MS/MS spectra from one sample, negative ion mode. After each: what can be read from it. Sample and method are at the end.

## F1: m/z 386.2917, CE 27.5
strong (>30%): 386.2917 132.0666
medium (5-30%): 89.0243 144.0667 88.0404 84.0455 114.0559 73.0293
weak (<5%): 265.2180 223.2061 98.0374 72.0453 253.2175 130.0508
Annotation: Tentatively the lipid Cer 21:1;O4 (C21H41NO5, [M-H]-).
Peaks: 386.2917 = precursor; 265.2180 = C17H29O2- (C4H11NO3 lost); 253.2175 = C16H29O2- (C5H11NO3 lost); 223.2061 = C15H27O- (C6H13NO4 lost); 144.0667 = C6H10NO3-; 132.0666 = C5H10NO3-; 130.0508 = C5H8NO3-; 114.0559 = C5H8NO2-; 89.0243 = C3H5O3-; 88.0404 = C3H6NO2-; 84.0455 = C4H6NO-; 73.0293 = C3H5O2-; 72.0453 = C3H6NO-

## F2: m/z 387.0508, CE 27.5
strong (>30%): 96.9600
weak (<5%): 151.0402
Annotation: Likely inorganic or metal-containing ion.

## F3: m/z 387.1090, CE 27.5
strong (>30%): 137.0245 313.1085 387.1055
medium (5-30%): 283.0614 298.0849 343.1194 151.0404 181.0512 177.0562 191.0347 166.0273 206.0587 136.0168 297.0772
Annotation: Tentatively COc1cc(C2OC(=O)C3C(c4ccc(O)c(O)c4)OCC23)cc(OC)c1O (C20H20O8, [M-H]-).
Chance of each structure for C20H20O8 [M-H]-: 63% COc1cc(C2OC(=O)C3C(c4ccc(O)c(O)c4)OCC23)cc(OC)c1O; 37% none of these
Peaks: 387.1055 = precursor; 343.1194 = C19H19O6- (CO2 lost); 313.1085 = C18H17O5- (C2H2O3 lost); 298.0849 = C17H14O5-•; 297.0772 = C17H13O5- (C3H6O3 lost); 283.0614 = C16H11O5- (C4H8O3 lost); 191.0347 = C10H7O4- (C10H12O4 lost); 181.0512 = C9H9O4-; 177.0562 = C10H9O3-; 166.0273 = C8H6O4-•; 151.0404 = C8H7O3-; 137.0245 = C7H5O3-

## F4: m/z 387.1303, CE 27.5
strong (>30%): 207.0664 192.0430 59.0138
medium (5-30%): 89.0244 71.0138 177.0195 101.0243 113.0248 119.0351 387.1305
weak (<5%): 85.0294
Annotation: [M-H]- of C17H24O10; a weak lead is COc1cc(C(=O)CCOC2OC(CO)C(O)C(O)C2O)cc(OC)c1O or something close to it.
Chance of each structure for C17H24O10 [M-H]-: 20% COc1cc(C(=O)CCOC2OC(CO)C(O)C(O)C2O)cc(OC)c1O; 80% none of these
Peaks: 387.1305 = precursor; 207.0664 = C11H11O4- (C6H12O6 lost); 192.0430 = C10H8O4-•; 177.0195 = C9H5O4-; 119.0351 = C4H7O4-; 113.0248 = C5H5O3-; 101.0243 = C4H5O3-; 89.0244 = C3H5O3-; 71.0138 = C3H3O2-; 59.0138 = C2H3O2-

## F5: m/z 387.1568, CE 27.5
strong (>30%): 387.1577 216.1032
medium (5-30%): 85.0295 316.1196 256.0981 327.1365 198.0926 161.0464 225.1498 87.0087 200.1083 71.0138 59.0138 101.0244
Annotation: Mass differences fit C2H4O2 to 327.1365. Fragments with one fitting formula: 101.0244 C4H5O3-, 87.0087 C3H3O3-, 85.0295 C4H5O2-, 71.0138 C3H3O2-, 59.0138 C2H3O2-. Tentative formulas, best first: C20H23N2O6- 0.38. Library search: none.

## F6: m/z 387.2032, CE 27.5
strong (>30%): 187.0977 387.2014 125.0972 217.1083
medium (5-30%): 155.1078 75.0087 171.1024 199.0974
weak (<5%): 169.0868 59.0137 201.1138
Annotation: Likely formula C19H32O8 ([M-H]-, ion C19H31O8-).
Chance of each structure for C19H32O8 [M-H]-: 46% 9-(8-carboxyoctanoyloxymethoxy)-9-oxononanoic acid, O=C(O)CCCCCCCC(=O)OCOC(=O)CCCCCCCC(=O)O; 54% none of these
Peaks: 387.2014 = precursor; 217.1083 = C10H17O5- (C9H14O3 lost); 199.0974 = C10H15O4- (C9H16O4 lost); 187.0977 = C9H15O4-; 171.1024 = C9H15O3-; 155.1078 = C9H15O2-; 125.0972 = C8H13O-; 75.0087 = C2H3O3-

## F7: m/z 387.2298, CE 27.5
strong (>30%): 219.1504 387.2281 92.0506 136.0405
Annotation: Fragments with one fitting formula: 92.0506 C6H6N-. Tentative formulas, best first: C22H31N2O4- 0.30. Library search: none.

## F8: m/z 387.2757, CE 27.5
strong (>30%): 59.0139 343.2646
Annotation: Best ion formula, uncertain: C21H39O6-.
Peaks: 59.0139 = C2H3O2-

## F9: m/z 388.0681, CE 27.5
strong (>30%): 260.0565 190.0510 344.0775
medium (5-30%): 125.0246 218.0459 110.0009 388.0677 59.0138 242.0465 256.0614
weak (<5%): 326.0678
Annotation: Mass differences fit CO2 to 344.0775. Tentative formulas, best first: C18H14NO9- 0.66; C19H18NO4S2- 0.22. If right, neutral C18H15NO9, [M-H]-. Assuming C18H14NO9-: main product ions: 344.0775 C17H14NO7-, 260.0565 C13H10NO5-, 256.0614 C14H10NO4-, 242.0465 C13H8NO4-, 218.0459 C11H8NO4-, 190.0510 C10H8NO3-, 125.0246 C6H5O3-, 59.0138 C2H3O2-. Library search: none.

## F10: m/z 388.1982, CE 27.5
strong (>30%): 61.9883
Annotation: Best ion formula, uncertain: C18H30NO8-.

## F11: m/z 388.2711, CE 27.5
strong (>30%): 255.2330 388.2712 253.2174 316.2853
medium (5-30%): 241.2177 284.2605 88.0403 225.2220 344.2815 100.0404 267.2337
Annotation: Best ion formula, uncertain: C20H38NO6-.
Peaks: 388.2712 = precursor; 344.2815 = C19H38NO4- (CO2 lost); 316.2853 = C18H38NO3- (C2O3 lost); 284.2605 = C17H34NO2- (C3H4O4 lost); 267.2337 = C17H31O2- (C3H7NO4 lost); 255.2330 = C16H31O2- (C4H7NO4 lost); 253.2174 = C16H29O2- (C4H9NO4 lost); 241.2177 = C15H29O2- (C5H9NO4 lost); 225.2220 = C15H29O- (C5H9NO5 lost); 100.0404 = C4H6NO2-; 88.0403 = C3H6NO2-

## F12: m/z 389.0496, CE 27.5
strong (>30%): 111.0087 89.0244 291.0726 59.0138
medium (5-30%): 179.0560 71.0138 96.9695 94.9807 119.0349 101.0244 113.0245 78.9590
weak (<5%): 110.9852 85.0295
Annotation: Mass differences fit H3PO4 to 291.0726. Tentative formulas, best first: C11H18O13P- 0.71. If right, neutral C11H19O13P, [M-H]-. Assuming C11H18O13P-: fragment formulas: 291.0726 C11H15O9-, 179.0560 C6H11O6-, 119.0349 C4H7O4-, 113.0245 C5H5O3-, 111.0087 C5H3O3-, 110.9852 CH4O4P-, 101.0244 C4H5O3-, 96.9695 H2O4P-, 89.0244 C3H5O3-, 85.0295 C4H5O2-, 78.9590 O3P-, 71.0138 C3H3O2-, 59.0138 C2H3O2-. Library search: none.

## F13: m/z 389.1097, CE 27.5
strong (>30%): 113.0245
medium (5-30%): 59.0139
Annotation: Best ion formula, uncertain: C16H21O11-.
Peaks: 113.0245 = C5H5O3-; 59.0139 = C2H3O2-

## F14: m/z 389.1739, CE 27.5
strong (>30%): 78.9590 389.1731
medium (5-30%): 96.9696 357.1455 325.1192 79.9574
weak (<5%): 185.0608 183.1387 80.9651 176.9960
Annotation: Best ion formula, uncertain: C18H30O7P-.
Peaks: 389.1731 = precursor; 185.0608 = C12H9O2-; 96.9696 = H2O4P-; 78.9590 = O3P-

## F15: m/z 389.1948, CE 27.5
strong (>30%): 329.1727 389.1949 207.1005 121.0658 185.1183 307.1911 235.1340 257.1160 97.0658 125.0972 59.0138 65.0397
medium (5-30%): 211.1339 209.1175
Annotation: Fragments with one fitting formula: 125.0972 C8H13O-, 121.0658 C8H9O-, 97.0658 C6H9O-, 65.0397 C5H5-, 59.0138 C2H3O2-. No confident formula. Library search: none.

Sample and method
Organism listed for the study: Coptis chinensis
Acquired on: Q Exactive
Project: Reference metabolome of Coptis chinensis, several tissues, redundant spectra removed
